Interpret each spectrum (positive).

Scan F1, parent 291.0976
> 88.0398 [1]
> 118.0654 [5] C8H8N+
> 130.0653 [95] C9H8N+
> 132.0808 [16] C9H10N+
> 142.0652 [5] C10H8N+
> 144.0806 [5] C10H10N+
> 146.0600 [19] C9H8NO+
> 156.0293 [1]
> 156.0810 [2]
> 157.0765 [2]
> 158.0838 [4]
> 159.0917 [100] C10H11N2+
> 160.0760 [4] C10H10NO+
> 169.0759 [2]
> 170.0602 [29] C11H8NO+
> 181.0758 [2]
> 183.0918 [5] C12H11N2+
> 184.0759 [25] C12H10NO+
> 185.0710 [44] C11H9N2O+
> 187.0867 [8] C11H11N2O+
> 188.0707 [54] C11H10NO2+
> 199.0866 [2]
> 200.0711 [14] C12H10NO2+ (C2H5NO3 lost)
> 201.1021 [19] C12H13N2O+ (C2H2O4 lost)
> 209.0711 [1]
> 227.0815 [52] C13H11N2O2+ (CH2O2 + H2O lost)
> 229.0979 [4]
> 231.0763 [4]
> 245.0921 [85] C13H13N2O3+ (CH2O2 lost)
> 255.0777 [2]
> 273.0873 [19] C14H13N2O4+ (H2O lost)
> 291.0974 [9] C14H15N2O5+ precursor
Interpretation: Tentatively Malonyltryptophan, O=C(O)CC(=O)NC(Cc1c[nH]c2ccccc12)C(=O)O (C14H14N2O5, [M+H]+). Class: Carboxylic acids and derivatives. Estimated probability 0.68. Collision energy 27.5.
Chance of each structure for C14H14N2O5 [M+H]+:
68% Malonyltryptophan, O=C(O)CC(=O)NC(Cc1c[nH]c2ccccc12)C(=O)O
32% something else

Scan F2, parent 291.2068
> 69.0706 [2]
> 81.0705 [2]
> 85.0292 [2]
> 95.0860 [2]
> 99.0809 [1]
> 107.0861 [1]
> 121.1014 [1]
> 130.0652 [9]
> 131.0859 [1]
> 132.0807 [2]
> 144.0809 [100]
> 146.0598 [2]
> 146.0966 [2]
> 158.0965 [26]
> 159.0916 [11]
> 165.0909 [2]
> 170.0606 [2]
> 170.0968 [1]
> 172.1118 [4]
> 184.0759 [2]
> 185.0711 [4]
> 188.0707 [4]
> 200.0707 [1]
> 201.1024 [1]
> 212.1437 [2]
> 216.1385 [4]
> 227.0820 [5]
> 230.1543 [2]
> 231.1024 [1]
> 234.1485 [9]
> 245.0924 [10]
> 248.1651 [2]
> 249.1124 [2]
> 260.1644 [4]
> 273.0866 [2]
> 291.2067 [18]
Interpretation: Formula candidates: C17H27N2O2+ (71% of fragment height). Top candidate: [M+H]+ of C17H26N2O2. Under C17H27N2O2+: fragments: 260.1644 C16H22NO2+, 234.1485 C14H20NO2+, 216.1385 C14H18NO+, 159.0916 C10H11N2+, 158.0965 C11H12N+, 144.0809 C10H10N+, 130.0652 C9H8N+. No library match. Collision energy 27.5.

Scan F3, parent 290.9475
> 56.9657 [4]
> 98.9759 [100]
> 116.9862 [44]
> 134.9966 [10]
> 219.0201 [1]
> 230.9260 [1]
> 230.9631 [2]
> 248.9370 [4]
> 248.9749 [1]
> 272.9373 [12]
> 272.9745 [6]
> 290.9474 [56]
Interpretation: Likely inorganic or metal-containing ion. Estimated probability 0.80. Collision energy 27.5.

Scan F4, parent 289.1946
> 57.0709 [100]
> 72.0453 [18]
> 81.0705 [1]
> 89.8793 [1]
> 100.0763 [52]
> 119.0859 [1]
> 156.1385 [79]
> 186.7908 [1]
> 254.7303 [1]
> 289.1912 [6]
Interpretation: Low-mass fragments fit 156.1385 C9H18NO+, 100.0763 C5H10NO+. No formula scored well. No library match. Collision energy 27.5.

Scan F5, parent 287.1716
> 60.0456 [1]
> 70.0659 [3] C4H8N+
> 72.0449 [2] C3H6NO+
> 72.0816 [6] C4H10N+
> 84.0563 [7] C3H6N3+
> 84.0816 [4] C5H10N+
> 85.0595 [2]
> 86.0973 [1]
> 104.9544 [1]
> 114.0918 [17] C6H12NO+
> 117.8430 [1]
> 128.0820 [1] C5H10N3O+
> 131.0736 [1]
> 138.1033 [1] C7H12N3+
> 143.1181 [8] C7H15N2O+
> 144.0804 [1] C10H10N+
> 159.0755 [1]
> 167.1192 [1]
> 168.1019 [3] C9H14NO2+
> 170.0966 [3]
> 171.1039 [1]
> 174.0867 [5] C6H12N3O3+
> 183.1120 [1]
> 185.1281 [1] C9H17N2O2+
> 197.1398 [9] C9H17N4O+ (C3H6O3 lost)
> 201.8542 [1]
> 202.1474 [1]
> 223.1548 [4] C11H19N4O+ (CH2O2 + H2O lost)
> 228.1345 [2] C10H18N3O3+ (C2H5NO lost)
> 241.1658 [15] C11H21N4O2+ (CH2O2 lost)
> 242.1492 [5]
> 245.1620 [1] C10H21N4O3+ (C2H2O lost)
> 259.1763 [7] C11H23N4O3+ (CO lost)
> 269.1330 [2]
> 269.1604 [1] C12H21N4O3+ (H2O lost)
> 287.1715 [100] C12H23N4O4+ precursor
Interpretation: C12H23N4O4+; most likely C12H22N4O4 as [M+H]+. No structure assigned. Estimated probability 0.76. Collision energy 27.5.

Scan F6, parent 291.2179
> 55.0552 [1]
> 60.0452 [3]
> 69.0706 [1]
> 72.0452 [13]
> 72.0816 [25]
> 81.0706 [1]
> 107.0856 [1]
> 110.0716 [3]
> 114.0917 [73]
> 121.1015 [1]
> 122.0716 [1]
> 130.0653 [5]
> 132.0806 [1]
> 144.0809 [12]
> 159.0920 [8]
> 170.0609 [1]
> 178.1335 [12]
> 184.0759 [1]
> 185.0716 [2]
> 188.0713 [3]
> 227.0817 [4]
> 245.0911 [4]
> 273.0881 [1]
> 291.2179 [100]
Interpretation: Low-mass fragments fit 159.0920 C10H11N2+, 144.0809 C10H10N+, 130.0653 C9H8N+, 114.0917 C6H12NO+. No formula scored well. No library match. Collision energy 27.5.

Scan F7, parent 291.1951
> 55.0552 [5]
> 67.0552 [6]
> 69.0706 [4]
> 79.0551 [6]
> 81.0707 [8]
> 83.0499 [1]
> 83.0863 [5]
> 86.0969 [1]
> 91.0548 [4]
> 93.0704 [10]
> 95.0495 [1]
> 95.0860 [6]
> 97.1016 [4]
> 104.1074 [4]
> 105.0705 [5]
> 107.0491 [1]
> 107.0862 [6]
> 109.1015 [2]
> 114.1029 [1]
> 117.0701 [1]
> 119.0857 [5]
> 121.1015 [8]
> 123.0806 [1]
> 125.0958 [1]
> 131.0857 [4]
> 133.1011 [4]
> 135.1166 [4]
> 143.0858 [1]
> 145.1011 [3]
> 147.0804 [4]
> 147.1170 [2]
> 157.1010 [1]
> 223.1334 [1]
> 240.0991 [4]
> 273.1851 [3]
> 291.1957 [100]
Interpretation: Precursor loses H2O to 273.1851, C5H8 to 223.1334. Low-mass fragments fit 157.1010 C12H13+, 147.1170 C11H15+, 145.1011 C11H13+, 143.0858 C11H11+, 135.1166 C10H15+, 133.1011 C10H13+, 131.0857 C10H11+, 123.0806 C8H11O+, 121.1015 C9H13+, 119.0857 C9H11+, 117.0701 C9H9+, 114.1029 C5H12N3+, 109.1015 C8H13+, 107.0862 C8H11+, 107.0491 C7H7O+, 105.0705 C8H9+, 104.1074 C5H14NO+, 97.1016 C7H13+, 95.0860 C7H11+, 95.0495 C6H7O+, 93.0704 C7H9+, 91.0548 C7H7+, 86.0969 C5H12N+. Commonly read as 104.1074 (choline), 91.0548 (benzyl or tropylium), though other structures fit. No formula scored well. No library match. Collision energy 27.5.

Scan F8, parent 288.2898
> 57.0709 [6] C4H9+
> 58.0661 [10] C3H8N+
> 70.0658 [2]
> 71.0865 [3] C5H11+
> 72.0816 [10] C4H10N+
> 85.1019 [2]
> 88.0763 [6] C4H10NO+
> 104.9926 [1]
> 106.0868 [11] C4H12NO2+
> 145.0843 [1]
> 170.0965 [1]
> 171.1002 [3]
> 172.1077 [1]
> 203.1507 [2]
> 204.1219 [1]
> 218.1414 [1]
> 219.1446 [3]
> 226.2529 [49] C15H32N+ (C2H6O2 lost)
> 270.2790 [1]
> 288.2897 [100] C17H38NO2+ precursor
Interpretation: C17H38NO2+; most likely C17H37NO2 as [M+H]+. No structure assigned. Estimated probability 0.72. Collision energy 27.5.

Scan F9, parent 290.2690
> 57.0708 [4] C4H9+
> 70.0659 [7] C4H8N+
> 71.0862 [1]
> 85.1019 [1]
> 88.0763 [23] C4H10NO+
> 102.0918 [13] C5H12NO+
> 132.1021 [1]
> 184.2057 [1]
> 228.2323 [67] C14H30NO+ (C2H6O2 lost)
> 272.2589 [5] C16H34NO2+ (H2O lost)
> 290.2689 [100] C16H36NO3+ precursor
Interpretation: [M+H]+ of C16H35NO3; a weak lead is 2-[decyl-[2-(2-hydroxyethoxy)ethyl]amino]ethanol, CCCCCCCCCCN(CCO)CCOCCO or something close to it. Class: Organonitrogen compounds. Estimated probability 0.69. Collision energy 27.5.
Chance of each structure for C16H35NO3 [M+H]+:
69% 2-[decyl-[2-(2-hydroxyethoxy)ethyl]amino]ethanol, CCCCCCCCCCN(CCO)CCOCCO
31% something else

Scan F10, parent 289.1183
> 56.9656 [1]
> 74.0244 [5] C2H4NO2+
> 130.0653 [7] C9H8N+
> 144.0809 [4]
> 146.0603 [9] C9H8NO+
> 156.0806 [4]
> 158.0962 [1]
> 167.0728 [1]
> 168.0807 [11] C12H10N+
> 170.0964 [99] C12H12N+
> 180.0808 [28] C13H10N+
> 182.0966 [11] C13H12N+
> 184.0760 [2]
> 186.0913 [3]
> 188.0706 [13] C11H10NO2+
> 198.0917 [9] C13H12NO+ (C2H5NO3 lost)
> 208.0754 [5] C14H10NO+ (CH7NO3 lost)
> 210.0915 [24] C14H12NO+ (CH5NO3 lost)
> 212.0709 [7] C13H10NO2+ (C2H7NO2 lost)
> 216.1020 [100] C13H14NO2+ (C2H3NO2 lost)
> 225.1023 [4] C14H13N2O+ (CH2O2 + H2O lost)
> 226.0860 [15] C14H12NO2+ (CH5NO2 lost)
> 227.0585 [2]
> 228.1016 [3]
> 236.0701 [3]
> 243.1124 [2]
> 254.0815 [4] C15H12NO3+ (H2O + NH3 lost)
> 272.0917 [43] C15H14NO4+ (NH3 lost)
> 289.1183 [44] C15H17N2O4+ precursor
Interpretation: Tentatively O=C(O)CCC1NC(C(=O)O)Cc2c1[nH]c1ccccc21 (C15H16N2O4, [M+H]+). Class: Harmala alkaloids. Estimated probability 0.58. Collision energy 27.5.
Chance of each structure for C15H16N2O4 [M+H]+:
58% O=C(O)CCC1NC(C(=O)O)Cc2c1[nH]c1ccccc21
4% O=C(O)CCC1(C(=O)O)NCCc2c1[nH]c1ccccc21
38% something else

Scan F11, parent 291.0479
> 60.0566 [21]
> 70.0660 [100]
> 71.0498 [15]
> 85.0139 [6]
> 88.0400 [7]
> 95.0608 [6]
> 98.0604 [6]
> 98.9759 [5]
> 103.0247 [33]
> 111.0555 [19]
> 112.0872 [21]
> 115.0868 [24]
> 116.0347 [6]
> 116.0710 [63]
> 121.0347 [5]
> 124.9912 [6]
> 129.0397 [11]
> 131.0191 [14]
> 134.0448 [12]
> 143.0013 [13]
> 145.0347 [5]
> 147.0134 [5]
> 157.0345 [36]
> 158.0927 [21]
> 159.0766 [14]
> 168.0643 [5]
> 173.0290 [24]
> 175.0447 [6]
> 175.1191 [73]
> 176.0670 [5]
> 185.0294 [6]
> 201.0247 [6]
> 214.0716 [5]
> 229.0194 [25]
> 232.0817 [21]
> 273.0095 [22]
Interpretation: Low-mass fragments fit 159.0766 C6H11N2O3+, 158.0927 C6H12N3O2+, 116.0710 C5H10NO2+, 116.0347 C4H6NO3+, 115.0868 C5H11N2O+, 112.0872 C5H10N3+, 111.0555 C5H7N2O+, 98.0604 C5H8NO+, 95.0608 C5H7N2+, 88.0400 C3H6NO2+, 71.0498 C4H7O+. No formula scored well. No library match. Collision energy 27.5.

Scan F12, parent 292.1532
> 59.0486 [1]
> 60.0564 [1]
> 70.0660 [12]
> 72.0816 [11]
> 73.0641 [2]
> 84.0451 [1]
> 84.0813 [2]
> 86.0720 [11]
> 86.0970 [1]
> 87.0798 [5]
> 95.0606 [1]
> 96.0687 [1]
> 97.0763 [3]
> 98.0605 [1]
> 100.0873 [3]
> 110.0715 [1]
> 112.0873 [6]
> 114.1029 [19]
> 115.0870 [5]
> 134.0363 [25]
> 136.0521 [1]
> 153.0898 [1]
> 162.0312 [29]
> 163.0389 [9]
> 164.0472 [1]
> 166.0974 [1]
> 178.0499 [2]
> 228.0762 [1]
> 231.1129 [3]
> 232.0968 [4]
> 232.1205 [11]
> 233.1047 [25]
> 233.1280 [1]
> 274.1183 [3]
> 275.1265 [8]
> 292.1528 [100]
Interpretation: Precursor loses NH3 to 275.1265. Low-mass fragments fit 115.0870 C5H11N2O+, 114.1029 C5H12N3+, 112.0873 C5H10N3+, 100.0873 C4H10N3+, 97.0763 C5H9N2+, 84.0813 C5H10N+. No formula scored well. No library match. Collision energy 27.5.

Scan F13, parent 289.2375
> 55.0552 [26] C4H7+
> 56.0503 [13]
> 57.0708 [27] C4H9+
> 67.0551 [17] C5H7+
> 69.0708 [41] C5H9+
> 71.0862 [12] C5H11+
> 74.0608 [46]
> 75.0639 [4]
> 79.0548 [5] C6H7+
> 81.0706 [39] C6H9+
> 83.0862 [36] C6H11+
> 88.0763 [100]
> 89.0794 [29]
> 91.0548 [4] C7H7+
> 93.0704 [9] C7H9+
> 95.0861 [45] C7H11+
> 97.0653 [4] C6H9O+
> 97.1016 [27] C7H13+
> 102.0551 [9]
> 105.0702 [10] C8H9+
> 107.0858 [15] C8H11+
> 109.1015 [28] C8H13+
> 111.1171 [12] C8H15+
> 119.0857 [13] C9H11+
> 120.0657 [14]
> 121.1017 [20] C9H13+
> 123.1170 [5] C9H15+
> 133.1012 [17] C10H13+
> 135.1169 [18] C10H15+
> 137.1323 [5] C10H17+
> 147.1167 [10] C11H15+
> 161.1325 [14]
> 217.1948 [35] C16H25+ (H8O4 lost)
> 235.2059 [31] C16H27O+ (3 H2O lost)
> 243.2512 [71]
> 253.2174 [16] C16H29O2+ (2 H2O lost)
Interpretation: Ion formula probably C16H33O4+. Estimated probability 0.86. Collision energy 27.5.

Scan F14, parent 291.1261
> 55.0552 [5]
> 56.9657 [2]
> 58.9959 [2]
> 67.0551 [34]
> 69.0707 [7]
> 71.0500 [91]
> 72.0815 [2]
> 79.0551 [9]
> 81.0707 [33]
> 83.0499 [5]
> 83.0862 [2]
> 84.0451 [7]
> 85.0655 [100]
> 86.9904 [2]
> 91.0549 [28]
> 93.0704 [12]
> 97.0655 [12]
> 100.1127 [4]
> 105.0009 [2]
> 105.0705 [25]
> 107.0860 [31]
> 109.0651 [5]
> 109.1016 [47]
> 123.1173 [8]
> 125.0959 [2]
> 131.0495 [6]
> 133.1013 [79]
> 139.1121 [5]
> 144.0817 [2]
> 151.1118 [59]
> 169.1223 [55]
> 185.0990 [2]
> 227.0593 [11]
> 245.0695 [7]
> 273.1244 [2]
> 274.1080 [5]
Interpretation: Low-mass fragments fit 169.1223 C10H17O2+, 151.1118 C10H15O+, 133.1013 C10H13+, 123.1173 C9H15+, 109.1016 C8H13+, 107.0860 C8H11+, 105.0705 C8H9+, 97.0655 C6H9O+, 93.0704 C7H9+, 91.0549 C7H7+, 85.0655 C5H9O+, 84.0451 C4H6NO+, 83.0499 C5H7O+. Commonly read as 91.0549 (benzyl or tropylium), though other structures fit. No formula scored well. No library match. Collision energy 27.5.

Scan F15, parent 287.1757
> 58.0661 [2] C3H8N+
> 70.0660 [1]
> 72.0817 [4] C4H10N+
> 97.0766 [1]
> 113.0602 [4] C6H9O2+
> 114.1030 [4]
> 132.0809 [1]
> 139.0754 [3] C8H11O2+
> 144.0810 [36] C10H10N+
> 158.0966 [2]
> 160.0759 [1]
> 166.1227 [1]
> 170.0965 [6] C12H12N+
> 171.1042 [2]
> 172.1120 [1]
> 174.0916 [2]
> 183.1494 [2]
> 184.1331 [2]
> 186.0915 [12] C12H12NO+
> 198.0920 [2]
> 202.1228 [60] C13H16NO+ (C4H7NO lost)
> 208.1442 [2]
> 214.1244 [1]
> 217.1335 [2]
> 225.1715 [1]
> 226.1546 [1]
> 229.1339 [3] C14H17N2O+ (C3H6O lost)
> 243.1814 [5]
> 244.1335 [22] C15H18NO2+ (C2H5N lost)
> 287.1756 [100] C17H23N2O2+ precursor
Interpretation: C17H23N2O2+; most likely C17H22N2O2 as [M+H]+. No structure assigned. Estimated probability 0.84. Collision energy 27.5.

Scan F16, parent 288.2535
> 56.0504 [6] C3H6N+
> 57.0709 [8] C4H9+
> 71.0864 [4] C5H11+
> 74.0608 [23] C3H8NO+
> 85.1018 [3] C6H13+
> 88.0764 [55] C4H10NO+
> 102.0556 [5] C4H8NO2+
> 116.0707 [2]
> 120.0658 [7] C4H10NO3+
> 171.1001 [1]
> 242.2477 [32] C15H32NO+ (CH2O2 lost)
> 270.2422 [3]
> 288.2533 [100] C16H34NO3+ precursor
Interpretation: C16H34NO3+; most likely C16H33NO3 as [M+H]+. No structure assigned. Class: Carboxylic acids and derivatives. Estimated probability 0.96. Collision energy 27.5.
Chance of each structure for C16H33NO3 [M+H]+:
25% 2-[dodecyl(2-hydroxyethyl)amino]acetic acid, CCCCCCCCCCCCN(CCO)CC(=O)O
75% something else

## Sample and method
Source given for the study: Selaginella moellendorffii
MS platform: Q Exactive
Study: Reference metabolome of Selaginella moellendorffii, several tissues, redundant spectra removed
